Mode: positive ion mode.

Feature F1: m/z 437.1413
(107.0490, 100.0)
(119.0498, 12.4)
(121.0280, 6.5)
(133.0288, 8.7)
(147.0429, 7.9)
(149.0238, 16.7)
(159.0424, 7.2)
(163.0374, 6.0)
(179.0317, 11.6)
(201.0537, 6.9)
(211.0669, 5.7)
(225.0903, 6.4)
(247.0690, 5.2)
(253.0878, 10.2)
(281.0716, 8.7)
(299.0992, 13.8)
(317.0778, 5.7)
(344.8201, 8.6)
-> [M+H]+ of C21H24O10; probably O=C(Cc1ccc(O)cc1)C(O)c1ccc(O)c(C2OC(CO)C(O)C(O)C2O)c1O or a near isomer. Class: Linear 1,3-diarylpropanoids. RT = 1.6 min.
Peaks: 107.0490 = C7H7O+; 119.0498 = C8H7O+; 121.0280 = C7H5O2+; 133.0288 = C8H5O2+; 147.0429 = C9H7O2+; 149.0238 = C8H5O3+; 159.0424 = C10H7O2+; 163.0374 = C9H7O3+; 201.0537 = C12H9O3+; 225.0903 = C15H13O2+; 247.0690 = C6H15O10+; 253.0878 = C16H13O3+; 299.0992 = C10H19O10+; 317.0778 = C20H13O4+
Possible structures for C21H24O10 [M+H]+ (probability): Coatlin A, O=C(c1ccc(O)c(C2OC(CO)C(O)C(O)C2O)c1O)C(O)Cc1ccc(O)cc1 (0.09); Phloridzin, O=C(CCc1ccc(O)cc1)c1c(O)cc(O)cc1OC1OC(CO)C(O)C(O)C1O (0.07); O=C(Cc1ccc(O)cc1)C(O)c1ccc(O)c(C2OC(CO)C(O)C(O)C2O)c1O (0.04); none of these (0.80)

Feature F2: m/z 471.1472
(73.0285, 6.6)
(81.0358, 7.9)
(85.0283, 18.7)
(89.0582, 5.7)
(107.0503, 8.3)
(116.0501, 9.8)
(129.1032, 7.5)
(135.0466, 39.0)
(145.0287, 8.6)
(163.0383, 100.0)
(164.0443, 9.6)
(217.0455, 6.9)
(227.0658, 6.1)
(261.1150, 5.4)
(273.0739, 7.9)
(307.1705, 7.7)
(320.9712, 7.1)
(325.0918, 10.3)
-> Best ion formula, uncertain: C21H27O12+. RT = 2.0 min.
Peaks: 73.0285 = C3H5O2+; 85.0283 = C4H5O2+; 89.0582 = C4H9O2+; 107.0503 = C7H7O+; 145.0287 = C9H5O2+; 163.0383 = C9H7O3+; 261.1150 = C15H17O4+; 273.0739 = C15H13O5+; 325.0918 = C15H17O8+

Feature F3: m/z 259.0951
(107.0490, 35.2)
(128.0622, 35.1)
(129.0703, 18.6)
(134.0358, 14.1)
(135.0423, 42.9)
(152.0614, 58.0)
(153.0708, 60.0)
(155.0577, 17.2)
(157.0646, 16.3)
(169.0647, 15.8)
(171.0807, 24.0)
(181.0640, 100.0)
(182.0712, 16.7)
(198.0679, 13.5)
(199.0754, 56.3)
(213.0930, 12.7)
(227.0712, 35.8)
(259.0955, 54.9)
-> [M+H]+ of C15H14O4; probably Isorhapontigenin, COc1cc(C=Cc2cc(O)cc(O)c2)ccc1O or a near isomer. Class: Stilbenes. RT = 2.5 min.
Peaks: 107.0490 = C7H7O+; 129.0703 = C10H9+; 135.0423 = C8H7O2+; 153.0708 = C12H9+; 157.0646 = C11H9O+; 169.0647 = C12H9O+; 171.0807 = C12H11O+; 181.0640 = C13H9O+; 199.0754 = C13H11O2+; 213.0930 = C14H13O2+; 227.0712 = C14H11O3+; 259.0955 = C15H15O4+ precursor
Possible structures for C15H14O4 [M+H]+ (probability): Rhapontigenin, COc1ccc(C=Cc2cc(O)cc(O)c2)cc1O (0.18); Isorhapontigenin, COc1cc(C=Cc2cc(O)cc(O)c2)ccc1O (0.11); none of these (0.71)

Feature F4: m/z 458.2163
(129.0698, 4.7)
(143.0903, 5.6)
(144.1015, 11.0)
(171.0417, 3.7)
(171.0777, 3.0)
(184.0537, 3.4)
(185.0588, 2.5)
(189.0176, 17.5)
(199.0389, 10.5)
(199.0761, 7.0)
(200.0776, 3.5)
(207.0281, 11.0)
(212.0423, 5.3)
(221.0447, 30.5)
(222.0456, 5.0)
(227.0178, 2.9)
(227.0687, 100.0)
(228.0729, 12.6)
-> Best ion formula, uncertain: C25H32NO7+. RT = 2.8 min.
Peaks: 129.0698 = C10H9+; 144.1015 = C7H14NO2+; 199.0389 = C12H7O3+; 199.0761 = C13H11O2+; 207.0281 = C10H7O5+; 221.0447 = C11H9O5+; 227.0687 = C14H11O3+

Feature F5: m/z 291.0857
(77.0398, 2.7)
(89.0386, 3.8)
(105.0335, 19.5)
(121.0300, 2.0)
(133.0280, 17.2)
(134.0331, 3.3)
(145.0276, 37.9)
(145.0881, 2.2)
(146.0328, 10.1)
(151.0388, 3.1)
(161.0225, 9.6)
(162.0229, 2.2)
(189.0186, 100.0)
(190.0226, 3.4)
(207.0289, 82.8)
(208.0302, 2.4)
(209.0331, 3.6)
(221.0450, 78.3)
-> Likely Officinalin isobutyrate, COC(=O)c1cc2ccc(=O)oc2cc1OC(=O)C(C)C (C15H14O6, [M+H]+). Class: Coumarins and derivatives. RT = 3.2 min.
Peaks: 105.0335 = C7H5O+ benzoyl; 133.0280 = C8H5O2+; 145.0276 = C9H5O2+; 161.0225 = C9H5O3+; 207.0289 = C10H7O5+; 221.0450 = C11H9O5+ (*Oc1cc2oc(=O)ccc2cc1C(=O)OC)
Possible structures for C15H14O6 [M+H]+ (probability): Officinalin isobutyrate, COC(=O)c1cc2ccc(=O)oc2cc1OC(=O)C(C)C (0.88); none of these (0.12)

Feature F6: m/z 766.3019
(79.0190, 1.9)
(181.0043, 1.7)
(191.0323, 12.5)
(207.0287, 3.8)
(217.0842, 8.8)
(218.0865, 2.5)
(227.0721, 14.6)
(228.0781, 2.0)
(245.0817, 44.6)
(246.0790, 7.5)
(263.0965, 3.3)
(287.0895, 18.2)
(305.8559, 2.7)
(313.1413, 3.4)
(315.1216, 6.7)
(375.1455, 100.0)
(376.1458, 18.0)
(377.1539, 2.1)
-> Likely formula C20H22O7 ([2M+NH4]+, ion C40H48NO14+). This ion alone may not settle the call. RT = 3.6 min.
Peaks: 191.0323 = C10H7O4+; 217.0842 = C13H13O3+; 227.0721 = C14H11O3+; 245.0817 = C14H13O4+; 246.0790 = C13H12NO4+; 287.0895 = C16H15O5+; 315.1216 = C18H19O5+; 376.1458 = C12H26NO12+

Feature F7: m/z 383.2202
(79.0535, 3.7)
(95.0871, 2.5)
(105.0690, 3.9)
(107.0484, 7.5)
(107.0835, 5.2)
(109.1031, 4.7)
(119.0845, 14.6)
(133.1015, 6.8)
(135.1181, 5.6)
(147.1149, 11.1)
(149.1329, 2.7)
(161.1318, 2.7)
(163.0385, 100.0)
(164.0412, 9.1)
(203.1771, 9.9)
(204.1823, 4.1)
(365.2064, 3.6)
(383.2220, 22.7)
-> [M+H]+ of C24H30O4; probably C=C1CCC2C(C)(C)C(O)CCC2(C)C1COc1ccc2ccc(=O)oc2c1 or a near isomer. Class: Coumarins and derivatives. RT = 3.8 min.
Peaks: 107.0484 = C7H7O+; 109.1031 = C8H13+; 119.0845 = C9H11+; 133.1015 = C10H13+; 135.1181 = C10H15+; 163.0385 = C9H7O3+; 203.1771 = C15H23+; 383.2220 = C24H31O4+ precursor
Possible structures for C24H30O4 [M+H]+ (probability): C=C1CCC2C(C)(C)C(O)CCC2(C)C1COc1ccc2ccc(=O)oc2c1 (0.17); Farnesiferol B, C=C1CCC(O)C(C)(C)C1CCC(C)=CCOc1ccc2ccc(=O)oc2c1 (0.15); C=C1CC(C)(C)C2CC(O)CCC2(C)C1COc1ccc2ccc(=O)oc2c1 (0.07); CC1=CC2C(C)(C)CC(O)CC2(C)CC1COc1ccc2ccc(=O)oc2c1 (0.04); CC1=CCC2C(CCC(O)C2(C)C)C1(C)COc1ccc2ccc(=O)oc2c1 (0.04); none of these (0.53)

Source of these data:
Instrument: Maxis II HD Bruker q-TOF
Material: 5-[(E)-2-(4-hydroxy-3-methoxyphenyl)ethenyl]benzene-1,3-diol
Run type: standard
Dataset: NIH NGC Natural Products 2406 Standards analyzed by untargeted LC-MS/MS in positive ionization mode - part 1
